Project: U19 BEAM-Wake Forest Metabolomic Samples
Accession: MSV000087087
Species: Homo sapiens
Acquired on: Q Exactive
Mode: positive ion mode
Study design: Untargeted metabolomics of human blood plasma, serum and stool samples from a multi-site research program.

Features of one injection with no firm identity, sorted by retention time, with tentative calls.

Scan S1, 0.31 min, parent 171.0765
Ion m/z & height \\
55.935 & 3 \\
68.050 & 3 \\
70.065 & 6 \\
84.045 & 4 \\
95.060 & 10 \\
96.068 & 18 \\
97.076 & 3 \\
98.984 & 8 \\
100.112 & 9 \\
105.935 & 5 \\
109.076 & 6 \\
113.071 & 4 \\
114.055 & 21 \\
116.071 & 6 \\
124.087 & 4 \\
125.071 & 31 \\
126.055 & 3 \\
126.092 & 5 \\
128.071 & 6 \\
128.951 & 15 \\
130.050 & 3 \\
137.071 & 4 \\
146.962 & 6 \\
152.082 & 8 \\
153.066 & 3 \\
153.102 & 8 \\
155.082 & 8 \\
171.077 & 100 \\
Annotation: [M+H]+ of C7H10N2O3; best candidate, uncertain: 1-methyl-5-imidazolelactic acid, Cn1cncc1CC(O)C(=O)O.
Annotated peaks: 171.077 C7H11N2O3+ precursor; 153.066 C7H9N2O2+; 130.050 C5H8NO3+; 128.071 C6H10NO2+; 126.055 C6H8NO2+; 125.071 C6H9N2O+; 116.071 C5H10NO2+; 114.055 C5H8NO2+; 113.071 C5H9N2O+; 109.076 C6H9N2+; 97.076 C5H9N2+; 95.060 C5H7N2+; 84.045 C4H6NO+; 70.065 C4H8N+; 68.050 C4H6N+
Structure candidates for C7H10N2O3 [M+H]+, most likely first: 1-methyl-5-imidazolelactic acid, Cn1cncc1CC(O)C(=O)O: 0.61; other: 0.39

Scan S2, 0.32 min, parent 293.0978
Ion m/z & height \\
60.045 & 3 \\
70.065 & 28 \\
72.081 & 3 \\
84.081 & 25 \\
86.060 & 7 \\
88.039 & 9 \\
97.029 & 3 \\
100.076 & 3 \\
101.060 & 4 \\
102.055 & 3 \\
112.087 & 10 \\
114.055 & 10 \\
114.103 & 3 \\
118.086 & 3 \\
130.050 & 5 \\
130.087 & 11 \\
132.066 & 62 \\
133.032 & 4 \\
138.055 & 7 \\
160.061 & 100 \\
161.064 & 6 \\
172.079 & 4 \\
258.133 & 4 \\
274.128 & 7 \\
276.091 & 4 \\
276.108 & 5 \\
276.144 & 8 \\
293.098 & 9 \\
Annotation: Tentatively EDTA, O=C(O)CN(CCN(CC(=O)O)CC(=O)O)CC(=O)O or a related isomer (C10H16N2O8, [M+H]+).
Annotated peaks: 293.098 C10H17N2O8+ precursor; 160.061 C6H10NO4+; 138.055 C7H8NO2+; 132.066 C5H10NO3+; 130.087 C6H12NO2+; 130.050 C5H8NO3+; 114.055 C5H8NO2+; 101.060 C5H9O2+; 88.039 C3H6NO2+; 86.060 C4H8NO+; 84.081 C5H10N+; 70.065 C4H8N+
Structure candidates for C10H16N2O8 [M+H]+, most likely first: EDTA, O=C(O)CN(CCN(CC(=O)O)CC(=O)O)CC(=O)O: 0.33; C=COON(CCN(CC(=O)O)CC(=O)O)OOC=C: 0.05; O=CC(O)N(CCN(CC(=O)O)CC(=O)O)CC(=O)O: 0.04; CC(=O)ON(CCN(CC(=O)O)CC(=O)O)CC(=O)O: 0.03; other: 0.55

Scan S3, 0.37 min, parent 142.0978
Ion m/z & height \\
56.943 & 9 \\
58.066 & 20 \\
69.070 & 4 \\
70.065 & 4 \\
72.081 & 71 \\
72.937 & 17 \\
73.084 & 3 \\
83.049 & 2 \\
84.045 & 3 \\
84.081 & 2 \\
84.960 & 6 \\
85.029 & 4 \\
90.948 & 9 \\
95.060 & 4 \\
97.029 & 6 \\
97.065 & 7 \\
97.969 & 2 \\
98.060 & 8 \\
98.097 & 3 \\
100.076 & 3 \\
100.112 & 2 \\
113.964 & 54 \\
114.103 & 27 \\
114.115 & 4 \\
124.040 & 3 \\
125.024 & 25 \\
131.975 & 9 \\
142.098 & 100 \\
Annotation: Best ion formula, uncertain: C6H12N3O+. A better scan would help confirm this.

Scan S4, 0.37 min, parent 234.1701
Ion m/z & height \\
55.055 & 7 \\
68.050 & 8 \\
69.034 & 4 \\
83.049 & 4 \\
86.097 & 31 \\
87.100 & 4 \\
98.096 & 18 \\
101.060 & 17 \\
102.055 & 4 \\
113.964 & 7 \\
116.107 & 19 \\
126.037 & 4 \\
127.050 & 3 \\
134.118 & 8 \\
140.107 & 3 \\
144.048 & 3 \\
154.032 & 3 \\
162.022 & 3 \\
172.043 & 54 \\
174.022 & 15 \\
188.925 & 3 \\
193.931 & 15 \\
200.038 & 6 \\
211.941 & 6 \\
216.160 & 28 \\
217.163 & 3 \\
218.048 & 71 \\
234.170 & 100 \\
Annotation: Best ion formula, uncertain: C11H24NO4+.

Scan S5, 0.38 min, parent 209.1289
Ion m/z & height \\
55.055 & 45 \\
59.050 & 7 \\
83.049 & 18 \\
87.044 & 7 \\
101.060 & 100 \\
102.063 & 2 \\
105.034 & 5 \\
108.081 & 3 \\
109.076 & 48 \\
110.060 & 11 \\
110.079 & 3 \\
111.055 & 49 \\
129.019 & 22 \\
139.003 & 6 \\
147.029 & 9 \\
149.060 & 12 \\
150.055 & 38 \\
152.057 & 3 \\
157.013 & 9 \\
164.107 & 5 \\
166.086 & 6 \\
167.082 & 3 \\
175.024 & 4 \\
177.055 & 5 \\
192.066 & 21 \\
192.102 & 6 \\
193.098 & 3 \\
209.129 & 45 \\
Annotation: Best ion formula, uncertain: C11H17N2O2+.
Annotated peaks: 209.129 C11H17N2O2+ precursor; 192.102 C11H14NO2+; 166.086 C9H12NO2+; 164.107 C10H14NO+; 150.055 C8H8NO2+; 149.060 C9H9O2+; 111.055 C5H7N2O+; 110.060 C6H8NO+; 109.076 C6H9N2+; 105.034 C7H5O+; 101.060 C5H9O2+; 87.044 C4H7O2+; 83.049 C5H7O+; 59.050 C3H7O+; 55.055 C4H7+

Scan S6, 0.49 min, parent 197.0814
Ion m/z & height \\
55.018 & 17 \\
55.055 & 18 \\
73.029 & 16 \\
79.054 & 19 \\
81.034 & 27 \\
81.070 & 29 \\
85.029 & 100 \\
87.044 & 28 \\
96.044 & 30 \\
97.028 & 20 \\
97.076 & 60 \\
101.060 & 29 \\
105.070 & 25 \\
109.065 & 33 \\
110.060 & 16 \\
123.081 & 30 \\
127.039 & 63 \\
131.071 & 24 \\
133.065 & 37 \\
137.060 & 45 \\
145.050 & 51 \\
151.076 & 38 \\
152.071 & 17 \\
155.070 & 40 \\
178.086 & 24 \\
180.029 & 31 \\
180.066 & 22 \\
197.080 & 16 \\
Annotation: Mass differences fit C2H2O to 155.070, CH2O2 to 151.076, C2H4O2 to 137.060, CH2O2 + H2O to 133.065. Small ions: 155.070 C8H11O3+, 152.071 C8H10NO2+, 151.076 C9H11O2+, 145.050 C6H9O4+, 137.060 C8H9O2+, 131.071 C6H11O3+, 127.039 C6H7O3+, 123.081 C8H11O+, 109.065 C7H9O+, 105.070 C8H9+, 101.060 C5H9O2+, 97.028 C5H5O2+, 87.044 C4H7O2+, 85.029 C4H5O2+, 81.070 C6H9+, 81.034 C5H5O+, 79.054 C6H7+, 73.029 C3H5O2+, 55.055 C4H7+, 55.018 C3H3O+. Formula: undetermined. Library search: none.

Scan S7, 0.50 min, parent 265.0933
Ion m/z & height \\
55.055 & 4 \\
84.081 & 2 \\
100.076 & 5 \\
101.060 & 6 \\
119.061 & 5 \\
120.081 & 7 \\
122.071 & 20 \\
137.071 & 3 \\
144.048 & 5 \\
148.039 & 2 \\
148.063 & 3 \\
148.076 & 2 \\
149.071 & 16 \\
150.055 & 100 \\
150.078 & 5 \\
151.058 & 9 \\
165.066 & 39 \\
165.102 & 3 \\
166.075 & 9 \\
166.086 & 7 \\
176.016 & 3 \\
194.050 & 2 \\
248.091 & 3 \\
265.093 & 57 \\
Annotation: Best ion formula, uncertain: C11H13N4O4+.
Annotated peaks: 265.093 C11H13N4O4+ precursor; 166.086 C9H12NO2+; 165.066 C8H9N2O2+; 150.055 C8H8NO2+; 149.071 C8H9N2O+; 122.071 C6H8N3+; 120.081 C8H10N+; 119.061 C7H7N2+; 101.060 C5H9O2+; 100.076 C5H10NO+

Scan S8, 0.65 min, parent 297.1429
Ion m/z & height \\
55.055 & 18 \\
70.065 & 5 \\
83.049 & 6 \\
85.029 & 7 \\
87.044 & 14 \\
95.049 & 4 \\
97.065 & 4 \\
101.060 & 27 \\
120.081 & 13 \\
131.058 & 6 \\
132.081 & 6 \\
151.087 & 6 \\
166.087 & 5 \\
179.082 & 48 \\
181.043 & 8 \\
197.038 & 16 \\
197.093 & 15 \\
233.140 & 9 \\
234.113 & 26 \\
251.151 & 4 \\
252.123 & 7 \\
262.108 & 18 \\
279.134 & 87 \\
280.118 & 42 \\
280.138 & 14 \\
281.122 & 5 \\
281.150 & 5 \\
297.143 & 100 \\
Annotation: Small ions: 166.087 C9H12NO2+, 151.087 C8H11N2O+, 132.081 C9H10N+, 120.081 C8H10N+, 101.060 C5H9O2+, 87.044 C4H7O2+, 85.029 C4H5O2+, 83.049 C5H7O+, 70.065 C4H8N+, 55.055 C4H7+. Possible markers: 120.081 (phenylalanine immonium). Formula: undetermined. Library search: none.

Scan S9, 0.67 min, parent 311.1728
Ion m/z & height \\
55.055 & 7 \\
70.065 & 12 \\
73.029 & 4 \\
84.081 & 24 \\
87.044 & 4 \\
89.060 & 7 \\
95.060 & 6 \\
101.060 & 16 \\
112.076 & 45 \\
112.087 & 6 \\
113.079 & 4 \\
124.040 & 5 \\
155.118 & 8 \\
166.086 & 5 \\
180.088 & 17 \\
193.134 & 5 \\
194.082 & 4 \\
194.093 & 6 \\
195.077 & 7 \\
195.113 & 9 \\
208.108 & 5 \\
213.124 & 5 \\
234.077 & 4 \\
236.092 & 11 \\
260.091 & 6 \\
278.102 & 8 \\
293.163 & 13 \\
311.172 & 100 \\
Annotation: Mass differences fit H2O to 293.163. Small ions: 155.118 C8H15N2O+, 124.040 C6H6NO2+, 112.087 C5H10N3+, 112.076 C6H10NO+, 101.060 C5H9O2+, 95.060 C5H7N2+, 89.060 C4H9O2+, 87.044 C4H7O2+, 84.081 C5H10N+, 73.029 C3H5O2+, 70.065 C4H8N+, 55.055 C4H7+. Possible markers: 89.060 (polyethylene glycol unit), 84.081 (lysine or pipecolate immonium), 70.065 (proline immonium). Formula: undetermined. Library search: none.

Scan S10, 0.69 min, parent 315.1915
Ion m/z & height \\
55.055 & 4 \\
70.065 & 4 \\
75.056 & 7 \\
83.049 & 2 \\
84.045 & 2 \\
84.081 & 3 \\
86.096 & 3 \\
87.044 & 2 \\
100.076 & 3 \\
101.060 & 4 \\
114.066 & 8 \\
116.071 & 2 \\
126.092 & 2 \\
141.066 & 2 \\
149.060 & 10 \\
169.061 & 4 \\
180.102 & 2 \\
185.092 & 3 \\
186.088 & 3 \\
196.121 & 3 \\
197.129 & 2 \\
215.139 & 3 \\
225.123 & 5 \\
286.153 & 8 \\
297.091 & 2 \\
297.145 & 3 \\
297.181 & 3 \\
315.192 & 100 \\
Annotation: Best ion formula, uncertain: C15H27N2O5+.
Annotated peaks: 315.192 C15H27N2O5+ precursor; 297.181 C15H25N2O4+; 286.153 C13H22N2O5+•; 225.123 C11H17N2O3+; 215.139 C10H19N2O3+; 197.129 C10H17N2O2+; 196.121 C10H16N2O2+•; 185.092 C8H13N2O3+; 180.102 C10H14NO2+; 169.061 C7H9N2O3+; 149.060 C9H9O2+; 141.066 C6H9N2O2+; 126.092 C7H12NO+; 101.060 C5H9O2+; 100.076 C5H10NO+; 87.044 C4H7O2+; 86.096 C5H12N+; 84.081 C5H10N+; 84.045 C4H6NO+; 83.049 C5H7O+; 75.056 C2H7N2O+; 70.065 C4H8N+; 55.055 C4H7+

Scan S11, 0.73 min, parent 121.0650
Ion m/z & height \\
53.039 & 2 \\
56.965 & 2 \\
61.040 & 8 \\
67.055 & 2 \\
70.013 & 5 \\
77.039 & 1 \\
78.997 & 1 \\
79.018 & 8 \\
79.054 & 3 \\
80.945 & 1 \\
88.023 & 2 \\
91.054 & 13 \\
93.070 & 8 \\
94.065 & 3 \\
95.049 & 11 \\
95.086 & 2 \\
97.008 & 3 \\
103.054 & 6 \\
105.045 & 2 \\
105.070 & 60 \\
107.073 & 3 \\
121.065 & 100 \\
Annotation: The ion is C8H9O+.

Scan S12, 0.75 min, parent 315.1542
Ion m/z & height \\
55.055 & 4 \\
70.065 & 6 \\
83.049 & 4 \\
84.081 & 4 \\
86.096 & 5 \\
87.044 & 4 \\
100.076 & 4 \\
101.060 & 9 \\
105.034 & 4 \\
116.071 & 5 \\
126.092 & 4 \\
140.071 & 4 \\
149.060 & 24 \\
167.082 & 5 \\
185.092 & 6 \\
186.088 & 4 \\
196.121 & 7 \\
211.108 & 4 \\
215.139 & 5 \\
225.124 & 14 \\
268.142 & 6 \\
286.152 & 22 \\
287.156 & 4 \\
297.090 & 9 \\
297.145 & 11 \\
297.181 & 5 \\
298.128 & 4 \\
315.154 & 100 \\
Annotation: Best ion formula, uncertain: C14H23N2O6+. A better scan would help confirm this.
Annotated peaks: 315.154 C14H23N2O6+ precursor; 297.145 C14H21N2O5+; 286.152 C13H22N2O5+•; 268.142 C13H20N2O4+•; 225.124 C11H17N2O3+; 215.139 C10H19N2O3+; 211.108 C10H15N2O3+; 196.121 C10H16N2O2+•; 185.092 C8H13N2O3+; 167.082 C8H11N2O2+; 149.060 C9H9O2+; 140.071 C7H10NO2+; 126.092 C7H12NO+; 116.071 C5H10NO2+; 105.034 C7H5O+; 101.060 C5H9O2+; 100.076 C5H10NO+; 87.044 C4H7O2+; 86.096 C5H12N+; 84.081 C5H10N+; 83.049 C5H7O+; 70.065 C4H8N+; 55.055 C4H7+

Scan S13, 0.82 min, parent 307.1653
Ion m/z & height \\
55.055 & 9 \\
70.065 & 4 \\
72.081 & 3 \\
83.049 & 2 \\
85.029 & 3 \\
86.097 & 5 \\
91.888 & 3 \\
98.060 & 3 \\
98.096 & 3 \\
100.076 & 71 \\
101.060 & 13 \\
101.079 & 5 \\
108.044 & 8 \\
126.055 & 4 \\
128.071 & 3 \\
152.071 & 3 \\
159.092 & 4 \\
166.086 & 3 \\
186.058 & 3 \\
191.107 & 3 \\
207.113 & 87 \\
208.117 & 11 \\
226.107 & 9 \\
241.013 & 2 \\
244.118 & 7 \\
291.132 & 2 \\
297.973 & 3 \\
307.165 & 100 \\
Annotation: Best ion formula, uncertain: C16H23N2O4+. This ion alone may not settle the call.
Annotated peaks: 307.165 C16H23N2O4+ precursor; 226.107 C11H16NO4+; 207.113 C11H15N2O2+; 159.092 C10H11N2+; 126.055 C6H8NO2+; 108.044 C6H6NO+; 101.060 C5H9O2+; 100.076 C5H10NO+; 86.097 C5H12N+; 70.065 C4H8N+; 55.055 C4H7+

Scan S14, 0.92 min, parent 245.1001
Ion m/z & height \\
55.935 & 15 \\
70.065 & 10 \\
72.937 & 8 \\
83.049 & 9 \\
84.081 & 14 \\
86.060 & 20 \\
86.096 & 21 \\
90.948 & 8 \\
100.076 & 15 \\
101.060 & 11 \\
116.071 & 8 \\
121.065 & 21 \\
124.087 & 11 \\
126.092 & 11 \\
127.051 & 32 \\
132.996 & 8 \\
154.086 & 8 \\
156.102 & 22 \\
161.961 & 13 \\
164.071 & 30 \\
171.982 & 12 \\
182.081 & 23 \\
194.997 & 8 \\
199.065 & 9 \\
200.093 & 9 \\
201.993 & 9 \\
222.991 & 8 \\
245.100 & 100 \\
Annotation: Small ions: 154.086 C8H12NO2+, 127.051 C5H7N2O2+, 126.092 C7H12NO+, 124.087 C6H10N3+, 121.065 C8H9O+, 116.071 C5H10NO2+, 101.060 C5H9O2+, 100.076 C5H10NO+, 86.096 C5H12N+, 86.060 C4H8NO+, 84.081 C5H10N+, 83.049 C5H7O+, 70.065 C4H8N+. Possible markers: 86.096 (leucine or isoleucine immonium), 84.081 (lysine or pipecolate immonium), 70.065 (proline immonium). Formula: undetermined. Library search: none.

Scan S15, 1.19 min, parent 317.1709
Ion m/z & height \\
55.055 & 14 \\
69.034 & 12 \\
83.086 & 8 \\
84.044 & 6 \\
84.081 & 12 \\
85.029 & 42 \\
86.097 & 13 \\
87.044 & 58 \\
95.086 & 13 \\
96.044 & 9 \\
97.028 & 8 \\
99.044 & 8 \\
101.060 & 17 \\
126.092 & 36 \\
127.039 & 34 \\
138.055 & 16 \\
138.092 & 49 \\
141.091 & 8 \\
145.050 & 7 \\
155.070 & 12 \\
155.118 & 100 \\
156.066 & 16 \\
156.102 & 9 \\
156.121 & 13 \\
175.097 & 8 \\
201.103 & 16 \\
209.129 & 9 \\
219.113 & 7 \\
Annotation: Ion C14H25N2O6+, likely [M+H]+ of C14H24N2O6; structure open.
Annotated peaks: 219.113 C12H15N2O2+; 209.129 C11H17N2O2+; 201.103 C12H13N2O+; 175.097 C8H15O4+; 156.102 C8H14NO2+; 156.066 C7H10NO3+; 155.118 C8H15N2O+; 155.070 C8H11O3+; 145.050 C6H9O4+; 141.091 C8H13O2+; 138.092 C8H12NO+; 138.055 C7H8NO2+; 127.039 C6H7O3+; 126.092 C7H12NO+; 101.060 C5H9O2+; 99.044 C5H7O2+; 97.028 C5H5O2+; 96.044 C5H6NO+; 95.086 C7H11+; 87.044 C4H7O2+; 86.097 C5H12N+; 85.029 C4H5O2+; 84.081 C5H10N+; 84.044 C4H6NO+; 83.086 C6H11+; 69.034 C4H5O+; 55.055 C4H7+

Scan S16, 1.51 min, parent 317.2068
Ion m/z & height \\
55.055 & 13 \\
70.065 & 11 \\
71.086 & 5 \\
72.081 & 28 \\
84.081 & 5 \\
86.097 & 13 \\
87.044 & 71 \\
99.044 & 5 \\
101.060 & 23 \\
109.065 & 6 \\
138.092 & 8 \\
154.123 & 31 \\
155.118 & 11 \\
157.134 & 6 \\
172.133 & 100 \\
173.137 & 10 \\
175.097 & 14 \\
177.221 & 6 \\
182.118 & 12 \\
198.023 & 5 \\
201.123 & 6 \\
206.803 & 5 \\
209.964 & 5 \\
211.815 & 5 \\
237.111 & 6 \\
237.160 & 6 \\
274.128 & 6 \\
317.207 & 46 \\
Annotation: Ion C15H29N2O5+, likely [M+H]+ of C15H28N2O5; structure open. A better scan would help confirm this.
Annotated peaks: 317.207 C15H29N2O5+ precursor; 237.160 C13H21N2O2+; 201.123 C9H17N2O3+; 182.118 C10H16NO2+; 175.097 C8H15O4+; 172.133 C9H18NO2+; 157.134 C8H17N2O+; 155.118 C8H15N2O+; 154.123 C9H16NO+; 138.092 C8H12NO+; 109.065 C7H9O+; 101.060 C5H9O2+; 99.044 C5H7O2+; 87.044 C4H7O2+; 86.097 C5H12N+; 84.081 C5H10N+; 72.081 C4H10N+; 71.086 C5H11+; 70.065 C4H8N+; 55.055 C4H7+

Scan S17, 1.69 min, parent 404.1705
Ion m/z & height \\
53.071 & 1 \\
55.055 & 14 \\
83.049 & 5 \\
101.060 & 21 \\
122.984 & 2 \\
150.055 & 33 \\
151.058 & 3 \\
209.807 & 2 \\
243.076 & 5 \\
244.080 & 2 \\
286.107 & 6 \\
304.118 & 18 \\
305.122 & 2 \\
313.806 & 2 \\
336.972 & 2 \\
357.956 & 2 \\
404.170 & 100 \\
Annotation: Best ion formula, uncertain: C21H26NO7+.
Annotated peaks: 404.170 C21H26NO7+ precursor; 304.118 C16H18NO5+; 286.107 C16H16NO4+; 150.055 C8H8NO2+; 101.060 C5H9O2+; 83.049 C5H7O+; 55.055 C4H7+

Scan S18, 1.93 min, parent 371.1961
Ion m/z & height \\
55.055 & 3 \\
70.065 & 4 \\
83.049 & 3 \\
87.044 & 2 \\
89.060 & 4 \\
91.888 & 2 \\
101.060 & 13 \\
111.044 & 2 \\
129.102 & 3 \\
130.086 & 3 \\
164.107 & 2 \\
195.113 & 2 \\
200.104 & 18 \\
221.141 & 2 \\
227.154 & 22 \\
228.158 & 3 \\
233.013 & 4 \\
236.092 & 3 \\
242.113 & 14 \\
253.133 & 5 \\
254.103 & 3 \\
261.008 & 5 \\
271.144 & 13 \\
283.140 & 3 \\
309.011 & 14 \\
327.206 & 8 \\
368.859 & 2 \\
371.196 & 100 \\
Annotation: Mass differences fit CO2 to 327.206. Small ions: 164.107 C10H14NO+, 130.086 C6H12NO2+, 129.102 C6H13N2O+, 111.044 C6H7O2+, 101.060 C5H9O2+, 89.060 C4H9O2+, 87.044 C4H7O2+, 83.049 C5H7O+, 70.065 C4H8N+, 55.055 C4H7+. Possible markers: 89.060 (polyethylene glycol unit), 70.065 (proline immonium). Formula: undetermined. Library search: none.

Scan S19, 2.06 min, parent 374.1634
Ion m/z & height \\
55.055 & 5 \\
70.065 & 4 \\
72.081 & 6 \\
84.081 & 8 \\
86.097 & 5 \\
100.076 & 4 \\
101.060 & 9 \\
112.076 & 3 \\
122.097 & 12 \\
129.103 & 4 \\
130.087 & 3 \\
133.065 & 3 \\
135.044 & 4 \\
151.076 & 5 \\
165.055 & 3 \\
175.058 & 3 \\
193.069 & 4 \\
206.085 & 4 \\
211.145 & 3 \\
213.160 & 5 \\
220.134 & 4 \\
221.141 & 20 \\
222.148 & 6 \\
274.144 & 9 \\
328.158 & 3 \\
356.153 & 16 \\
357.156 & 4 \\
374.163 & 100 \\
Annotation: Best ion formula, uncertain: C17H28NO6S+. A better scan would help confirm this.
Annotated peaks: 374.163 C17H28NO6S+ precursor; 356.153 C17H26NO5S+; 328.158 C16H26NO4S+; 274.144 C16H20NO3+; 221.141 C13H19NO2+•; 220.134 C13H18NO2+; 206.085 C8H16NO3S+; 193.069 C11H13OS+; 175.058 C11H11S+; 165.055 C9H9O3+; 151.076 C9H11O2+; 135.044 C8H7O2+; 133.065 C9H9O+; 130.087 C6H12NO2+; 122.097 C8H12N+; 112.076 C6H10NO+; 101.060 C5H9O2+; 100.076 C5H10NO+; 86.097 C5H12N+; 84.081 C5H10N+; 72.081 C4H10N+; 70.065 C4H8N+; 55.055 C4H7+
